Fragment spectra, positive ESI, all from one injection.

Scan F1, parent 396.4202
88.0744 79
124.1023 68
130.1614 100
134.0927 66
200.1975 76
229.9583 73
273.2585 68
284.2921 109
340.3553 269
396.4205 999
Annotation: Best ion formula, uncertain: C26H54NO+. Eluted at 724 s.

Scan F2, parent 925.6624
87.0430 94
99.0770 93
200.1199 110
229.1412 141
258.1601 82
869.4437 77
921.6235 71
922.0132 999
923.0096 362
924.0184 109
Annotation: Small ions: 87.0430 C4H7O2+. Formula: undetermined. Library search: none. Eluted at 719 s.

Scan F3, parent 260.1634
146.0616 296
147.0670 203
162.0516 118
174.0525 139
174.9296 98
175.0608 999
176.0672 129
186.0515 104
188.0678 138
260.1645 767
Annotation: The ion is C16H22NO2+. Some main peaks are unassigned, so the spectrum may be mixed. Eluted at 738 s.

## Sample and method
Instrument: maXis
Run type: blank
Project: CF Strains ASM Media
